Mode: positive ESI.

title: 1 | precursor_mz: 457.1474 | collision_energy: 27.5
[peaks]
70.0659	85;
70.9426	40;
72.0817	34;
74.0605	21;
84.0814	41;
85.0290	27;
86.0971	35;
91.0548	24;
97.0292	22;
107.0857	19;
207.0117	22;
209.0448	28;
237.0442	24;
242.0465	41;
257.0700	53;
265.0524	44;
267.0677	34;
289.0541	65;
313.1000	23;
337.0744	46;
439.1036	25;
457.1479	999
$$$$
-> Fragments with one fitting formula: 107.0857 C8H11+, 97.0292 C5H5O2+, 91.0548 C7H7+, 86.0971 C5H12N+, 85.0290 C4H5O2+, 84.0814 C5H10N+, 74.0605 C3H8NO+. Often a marker: 91.0548 (benzyl or tropylium), 86.0971 (leucine or isoleucine immonium), 84.0814 (lysine or pipecolate immonium); isomers are possible. No formula scored well. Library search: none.

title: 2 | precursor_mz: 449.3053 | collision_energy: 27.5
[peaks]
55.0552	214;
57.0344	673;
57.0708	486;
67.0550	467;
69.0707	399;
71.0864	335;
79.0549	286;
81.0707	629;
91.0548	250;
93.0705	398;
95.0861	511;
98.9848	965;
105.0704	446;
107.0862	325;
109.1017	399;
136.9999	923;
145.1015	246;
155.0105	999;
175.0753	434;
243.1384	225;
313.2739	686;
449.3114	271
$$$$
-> Fragments with one fitting formula: 145.1015 C11H13+, 109.1017 C8H13+, 107.0862 C8H11+, 105.0704 C8H9+, 95.0861 C7H11+, 93.0705 C7H9+, 91.0548 C7H7+, 79.0549 C6H7+. Often a marker: 91.0548 (benzyl or tropylium); isomers are possible. No formula scored well. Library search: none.

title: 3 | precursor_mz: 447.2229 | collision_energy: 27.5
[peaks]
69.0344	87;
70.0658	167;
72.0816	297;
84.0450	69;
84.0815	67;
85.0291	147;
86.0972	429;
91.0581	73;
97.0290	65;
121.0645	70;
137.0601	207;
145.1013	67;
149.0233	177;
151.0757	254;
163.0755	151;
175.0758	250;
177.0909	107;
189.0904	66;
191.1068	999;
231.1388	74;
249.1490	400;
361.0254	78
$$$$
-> Fragments with one fitting formula: 149.0233 C8H5O3+, 145.1013 C11H13+, 137.0601 C8H9O2+, 97.0290 C5H5O2+, 86.0972 C5H12N+, 85.0291 C4H5O2+, 84.0815 C5H10N+, 84.0450 C4H6NO+, 70.0658 C4H8N+. Often a marker: 149.0233 (phthalate), 86.0972 (leucine or isoleucine immonium), 70.0658 (proline immonium); isomers are possible. No formula scored well. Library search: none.

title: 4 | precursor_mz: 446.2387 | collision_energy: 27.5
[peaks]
85.0291	105 "C4H5O2+";
121.0651	89 "C8H9O+";
135.0805	32;
137.0598	61 "C8H9O2+";
149.0599	73 "C9H9O2+";
151.0755	52 "C9H11O2+";
163.0753	80 "C10H11O2+";
175.0755	75 "C11H11O2+";
177.0914	35;
191.1068	999 "C12H15O2+";
231.1383	39;
249.1487	120 "C15H21O3+"
$$$$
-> Tentative composition C21H36NO9+.

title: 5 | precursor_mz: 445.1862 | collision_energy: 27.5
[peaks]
68.9979	74 "C3HO2+";
71.0499	98 "C4H7O+";
85.0291	190 "C4H5O2+";
127.1120	127 "C8H15O+";
171.0294	68 "C7H7O5+";
175.0753	81 "C11H11O2+";
199.0754	73 "C13H11O2+";
213.0913	193 "C14H13O2+";
215.0705	277 "C13H11O3+";
227.1066	132 "C15H15O2+";
239.1068	77 "C16H15O2+";
241.0862	117 "C15H13O3+";
243.1022	73 "C15H15O3+";
267.1019	81 "C17H15O3+";
269.1541	141 "C18H21O2+";
285.1119	160;
295.1691	101;
299.1647	98 "C19H23O3+";
323.1643	206 "C21H23O3+";
341.1749	999 "C21H25O4+";
389.1233	88 "C20H21O8+ (loss of C4H8)";
445.1867	277 "C24H29O8+ (precursor)"
$$$$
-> Tentative composition C24H29O8+.

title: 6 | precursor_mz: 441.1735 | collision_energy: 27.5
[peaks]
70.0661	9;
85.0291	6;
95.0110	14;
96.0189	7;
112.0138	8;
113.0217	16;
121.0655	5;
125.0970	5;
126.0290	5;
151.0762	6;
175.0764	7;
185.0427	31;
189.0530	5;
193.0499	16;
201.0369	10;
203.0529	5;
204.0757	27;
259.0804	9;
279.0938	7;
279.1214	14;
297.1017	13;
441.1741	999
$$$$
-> Mass differences fit C6H10O5 to 279.1214. Fragments with one fitting formula: 151.0762 C9H11O2+, 121.0655 C8H9O+, 85.0291 C4H5O2+. No formula scored well. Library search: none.

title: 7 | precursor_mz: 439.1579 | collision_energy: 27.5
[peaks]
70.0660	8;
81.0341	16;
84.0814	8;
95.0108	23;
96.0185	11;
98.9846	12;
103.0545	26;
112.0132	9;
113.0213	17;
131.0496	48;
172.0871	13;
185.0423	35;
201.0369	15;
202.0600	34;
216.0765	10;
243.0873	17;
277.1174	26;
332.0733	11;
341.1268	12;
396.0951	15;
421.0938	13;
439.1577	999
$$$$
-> Fragments with one fitting formula: 172.0871 C10H10N3+, 103.0545 C8H7+, 84.0814 C5H10N+, 81.0341 C5H5O+. Often a marker: 84.0814 (lysine or pipecolate immonium); isomers are possible. No formula scored well. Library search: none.

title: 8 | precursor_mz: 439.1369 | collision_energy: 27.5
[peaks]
55.0551	66 "C4H7+";
69.0343	68 "C4H5O+";
81.0707	141 "C6H9+";
91.0550	58 "C7H7+";
93.0704	150 "C7H9+";
95.0862	108 "C7H11+";
98.9761	198;
99.0816	68 "C6H11O+";
105.0705	100 "C8H9+";
107.0860	121 "C8H11+";
109.1019	69 "C8H13+";
112.9917	69;
119.0861	139 "C9H11+";
121.1016	85 "C9H13+";
133.1010	137 "C10H13+";
135.1169	86 "C10H15+";
158.9963	83;
191.1440	94 "C13H19O+";
191.1799	62;
305.0269	202 "C12H10NaO8+";
371.1366	109;
439.1367	999 "C22H24NaO8+ (precursor)"
$$$$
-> Tentative composition C22H24NaO8+.

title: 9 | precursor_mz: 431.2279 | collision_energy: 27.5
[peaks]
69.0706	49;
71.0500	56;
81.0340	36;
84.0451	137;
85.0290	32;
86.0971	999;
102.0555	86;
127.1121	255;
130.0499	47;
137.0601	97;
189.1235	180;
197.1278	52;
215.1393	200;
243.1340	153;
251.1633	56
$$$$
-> Fragments with one fitting formula: 137.0601 C8H9O2+, 127.1121 C8H15O+, 102.0555 C4H8NO2+, 86.0971 C5H12N+, 84.0451 C4H6NO+. Often a marker: 86.0971 (leucine or isoleucine immonium); isomers are possible. No formula scored well. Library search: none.

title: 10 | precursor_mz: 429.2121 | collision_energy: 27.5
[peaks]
59.0501	33;
69.0342	54 "C4H5O+";
70.0660	59;
85.0290	127 "C4H5O2+";
97.0289	43 "C5H5O2+";
107.0861	36;
121.0651	85 "C8H9O+";
137.0600	111 "C8H9O2+";
145.1014	38;
151.0755	129 "C9H11O2+";
163.0754	80 "C10H11O2+";
163.1120	68 "C11H15O+";
175.0756	178 "C11H11O2+";
177.0909	67 "C11H13O2+";
189.0910	75 "C12H13O2+";
191.1067	999 "C12H15O2+";
231.1381	197 "C15H19O2+";
249.1488	224 "C15H21O3+"
$$$$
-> Ion C21H33O9+, likely [M+H]+ of C21H32O9; structure open.

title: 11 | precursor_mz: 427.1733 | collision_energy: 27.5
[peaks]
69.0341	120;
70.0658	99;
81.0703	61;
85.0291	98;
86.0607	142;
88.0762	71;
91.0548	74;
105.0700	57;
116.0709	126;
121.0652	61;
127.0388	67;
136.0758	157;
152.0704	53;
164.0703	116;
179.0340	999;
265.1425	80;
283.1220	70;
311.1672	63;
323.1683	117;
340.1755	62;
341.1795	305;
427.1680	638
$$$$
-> Fragments with one fitting formula: 136.0758 C8H10NO+, 121.0652 C8H9O+, 116.0709 C5H10NO2+, 105.0700 C8H9+, 91.0548 C7H7+, 88.0762 C4H10NO+, 86.0607 C4H8NO+, 85.0291 C4H5O2+, 81.0703 C6H9+, 70.0658 C4H8N+, 69.0341 C4H5O+. Often a marker: 136.0758 (tyrosine immonium); isomers are possible. No formula scored well. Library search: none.

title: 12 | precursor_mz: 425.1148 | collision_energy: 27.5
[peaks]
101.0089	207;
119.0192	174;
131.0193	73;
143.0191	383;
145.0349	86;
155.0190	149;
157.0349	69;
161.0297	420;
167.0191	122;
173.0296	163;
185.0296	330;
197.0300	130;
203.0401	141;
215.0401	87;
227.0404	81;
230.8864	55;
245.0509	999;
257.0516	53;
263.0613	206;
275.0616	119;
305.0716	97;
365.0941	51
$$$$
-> Mass differences fit C6H12O6 to 245.0509, C12H20O10 to 101.0089. No formula scored well. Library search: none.

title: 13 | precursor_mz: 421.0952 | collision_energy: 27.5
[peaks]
79.0552	70 "C6H7+";
91.0550	71 "C7H7+";
105.0704	245 "C8H9+";
133.0650	151 "C9H9O+";
137.0599	747 "C8H9O2+";
146.0369	91;
161.0599	650 "C10H9O2+";
199.0756	331 "C13H11O2+";
202.0784	175 "C16H10+•";
203.0858	291 "C16H11+";
219.0813	94 "C16H11O+";
220.0893	86;
231.0805	361 "C17H11O+";
232.0887	73;
247.0764	78 "C17H11O2+";
248.0837	209 "C17H12O2+•";
259.0755	324 "C18H11O2+";
260.0833	183 "C18H12O2+•";
263.1073	172 "C18H15O2+";
276.0787	147 "C18H12O3+•";
291.1017	999 "C19H15O3+";
323.1285	383 "C20H19O4+ (loss of H2O4S)"
$$$$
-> Tentative composition C20H21O8S+.

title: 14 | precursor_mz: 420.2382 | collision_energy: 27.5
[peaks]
60.0454	96 "C2H6NO+";
69.0708	89 "C5H9+";
107.0862	61 "C8H11+";
109.1016	112 "C8H13+";
163.0761	65 "C10H11O2+";
175.0751	58 "C11H11O2+";
189.0914	87 "C12H13O2+";
201.0912	66 "C13H13O2+";
203.1073	75 "C13H15O2+";
213.0921	72 "C14H13O2+";
215.1064	105 "C14H15O2+";
227.1071	105 "C15H15O2+";
229.1232	115 "C15H17O2+";
241.1225	116 "C16H17O2+";
261.1123	54 "C15H17O4+";
279.1231	71 "C15H19O5+";
283.1697	166 "C19H23O2+";
287.1280	85 "C17H19O4+";
301.1794	62;
343.1909	263 "C21H27O4+ (loss of C2H7NO2)";
361.2013	100 "C21H29O5+ (loss of C2H5NO)";
420.2383	999 "C23H34NO6+ (precursor)"
$$$$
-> Tentative composition C23H34NO6+.

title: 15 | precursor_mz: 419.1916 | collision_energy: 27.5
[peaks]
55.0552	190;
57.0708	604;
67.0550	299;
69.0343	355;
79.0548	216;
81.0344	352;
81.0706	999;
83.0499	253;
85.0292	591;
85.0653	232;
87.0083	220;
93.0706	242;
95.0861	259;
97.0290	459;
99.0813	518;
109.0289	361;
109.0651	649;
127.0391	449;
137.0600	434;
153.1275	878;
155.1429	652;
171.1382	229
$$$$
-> Mass differences fit C12H20O10 to 95.0861. Fragments with one fitting formula: 171.1382 C10H19O2+, 153.1275 C10H17O+, 127.0391 C6H7O3+, 109.0651 C7H9O+, 109.0289 C6H5O2+, 99.0813 C6H11O+, 97.0290 C5H5O2+, 95.0861 C7H11+, 93.0706 C7H9+, 87.0083 C3H3O3+, 85.0653 C5H9O+, 81.0706 C6H9+, 79.0548 C6H7+. No formula scored well. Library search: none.

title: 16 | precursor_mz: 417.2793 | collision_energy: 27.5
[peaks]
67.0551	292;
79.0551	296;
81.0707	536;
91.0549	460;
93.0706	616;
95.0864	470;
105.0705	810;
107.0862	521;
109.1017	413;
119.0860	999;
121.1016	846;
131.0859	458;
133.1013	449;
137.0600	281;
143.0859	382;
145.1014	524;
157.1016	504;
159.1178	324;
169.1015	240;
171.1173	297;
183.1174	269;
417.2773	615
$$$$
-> Formula candidates: C29H37O2+ (82% of fragment height). If C29H37O2+: peaks explained: 183.1174 C14H15+, 171.1173 C13H15+, 169.1015 C13H13+, 159.1178 C12H15+, 157.1016 C12H13+, 145.1014 C11H13+, 143.0859 C11H11+, 137.0600 C8H9O2+, 133.1013 C10H13+, 131.0859 C10H11+, 121.1016 C9H13+, 119.0860 C9H11+, 109.1017 C8H13+, 107.0862 C8H11+, 105.0705 C8H9+, 95.0864 C7H11+, 93.0706 C7H9+, 91.0549 C7H7+, 81.0707 C6H9+, 79.0551 C6H7+, 67.0551 C5H7+. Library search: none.

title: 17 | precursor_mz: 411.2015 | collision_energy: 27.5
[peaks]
61.0294	32;
69.0344	109 "C4H5O+";
81.0343	50 "C5H5O+";
81.0706	36;
85.0291	217 "C4H5O2+";
97.0289	88 "C5H5O2+";
109.0287	32;
121.0649	45 "C8H9O+";
127.0395	61 "C6H7O3+";
133.1014	33;
137.0598	69 "C8H9O2+";
145.0496	35;
151.0755	76 "C9H11O2+";
163.0756	43 "C10H11O2+";
175.0762	37;
191.1069	999 "C12H15O2+";
231.1380	177 "C15H19O2+";
249.1492	114 "C15H21O3+";
411.2014	121 "C21H31O8+ (precursor)"
$$$$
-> Tentative composition C21H31O8+.

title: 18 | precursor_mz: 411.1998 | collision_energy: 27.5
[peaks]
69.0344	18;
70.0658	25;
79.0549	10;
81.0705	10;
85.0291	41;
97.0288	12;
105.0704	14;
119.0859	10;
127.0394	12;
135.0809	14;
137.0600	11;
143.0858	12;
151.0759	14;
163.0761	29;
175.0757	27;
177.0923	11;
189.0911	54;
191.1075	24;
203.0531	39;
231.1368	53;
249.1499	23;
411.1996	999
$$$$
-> Mass differences fit C6H12O6 to 231.1368. Fragments with one fitting formula: 151.0759 C9H11O2+, 143.0858 C11H11+, 135.0809 C9H11O+, 127.0394 C6H7O3+, 119.0859 C9H11+, 105.0704 C8H9+, 97.0288 C5H5O2+, 85.0291 C4H5O2+, 81.0705 C6H9+, 79.0549 C6H7+, 70.0658 C4H8N+. Often a marker: 70.0658 (proline immonium); isomers are possible. No formula scored well. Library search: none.

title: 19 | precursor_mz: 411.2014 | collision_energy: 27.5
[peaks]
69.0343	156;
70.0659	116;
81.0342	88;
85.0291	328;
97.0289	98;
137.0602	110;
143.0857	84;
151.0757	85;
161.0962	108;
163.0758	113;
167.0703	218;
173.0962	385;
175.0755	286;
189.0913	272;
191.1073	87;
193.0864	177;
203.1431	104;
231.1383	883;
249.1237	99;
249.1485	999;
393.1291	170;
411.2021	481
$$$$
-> Mass differences fit C6H10O5 to 249.1485, C6H12O6 to 231.1383. Fragments with one fitting formula: 173.0962 C12H13O+, 161.0962 C11H13O+, 151.0757 C9H11O2+, 143.0857 C11H11+, 137.0602 C8H9O2+, 97.0289 C5H5O2+, 85.0291 C4H5O2+, 81.0342 C5H5O+. No formula scored well. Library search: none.

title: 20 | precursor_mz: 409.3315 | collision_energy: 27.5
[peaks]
55.0549	119 "C4H7+";
57.0708	999 "C4H9+";
67.0549	138 "C5H7+";
69.0706	150 "C5H9+";
71.0864	698 "C5H11+";
79.0547	104 "C6H7+";
81.0707	278 "C6H9+";
85.1018	394 "C6H13+";
93.0703	194 "C7H9+";
95.0861	455 "C7H11+";
107.0858	228 "C8H11+";
109.1016	240 "C8H13+";
121.1013	166 "C9H13+";
131.0852	120 "C10H11+";
135.0807	104 "C9H11O+";
137.1324	156 "C10H17+";
151.0754	515 "C9H11O2+";
163.0756	132 "C10H11O2+";
165.0910	332 "C10H13O2+";
177.0907	352 "C11H13O2+";
179.1065	122 "C11H15O2+";
191.1069	154 "C12H15O2+"
$$$$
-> Tentative composition C25H45O4+. The call may need more than this one scan.

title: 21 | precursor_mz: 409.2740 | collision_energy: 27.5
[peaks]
55.0552	201 "C4H7+";
67.0552	237 "C5H7+";
79.0549	233 "C6H7+";
81.0707	367 "C6H9+";
91.0549	337 "C7H7+";
93.0705	440 "C7H9+";
95.0498	540 "C6H7O+";
95.0861	300 "C7H11+";
105.0704	999 "C8H9+";
107.0859	280 "C8H11+";
119.0860	646 "C9H11+";
121.0651	202 "C8H9O+";
131.0860	193 "C10H11+";
145.1014	406 "C11H13+";
147.0807	237 "C10H11O+";
147.1169	320 "C11H15+";
151.0753	234 "C9H11O2+";
157.1017	260 "C12H13+";
165.0913	370 "C10H13O2+";
175.1119	256 "C12H15O+";
221.1538	787 "C14H21O2+";
409.2746	464 "C27H37O3+ (precursor)"
$$$$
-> Ion C27H37O3+, likely [M+H]+ of C27H36O3; structure open.
Candidates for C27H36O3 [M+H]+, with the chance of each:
- Apo-10'-violaxanthal, CC(C=CC=O)=CC=CC=C(C)C=CC=C(C)C=CC12OC1(C)CC(O)CC2(C)C, p=0.23
- CC(C=CC=O)=CC=CC=C(C)C=CC=C(C)C1C=C2C(C)(C)CC(O)CC2(C)O1 (in silico), p=0.05
- CC(=O)CCCC(C)(C)C(=O)C=CC(C)=CC=CC(C)=CC=CC=C(C)C=CC=O, p=0.03
- none of these, p=0.69

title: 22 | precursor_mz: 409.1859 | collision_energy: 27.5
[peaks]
55.0552	840 "C4H7+";
67.0550	395 "C5H7+";
79.0548	300 "C6H7+";
81.0706	373 "C6H9+";
83.0498	999 "C5H7O+";
85.0653	282 "C5H9O+";
91.0549	363 "C7H7+";
93.0706	283 "C7H9+";
95.0860	372 "C7H11+";
97.0653	502 "C6H9O+";
105.0702	474 "C8H9+";
107.0859	425 "C8H11+";
125.0964	625 "C8H13O+";
143.0854	312 "C11H11+";
145.1017	283 "C11H13+";
173.0963	290 "C12H13O+";
189.0913	347 "C12H13O2+";
201.0906	285;
205.0855	393;
219.1013	710 "C13H15O3+";
261.1117	700;
297.1489	319 "C19H21O3+"
$$$$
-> Ion C21H29O8+, likely [M+H]+ of C21H28O8; structure open.

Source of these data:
Source given for the study: Helianthus annuus
Mass spectrometer: Q Exactive
Title: Reference metabolome of Helianthus annuus, several tissues, redundant spectra removed
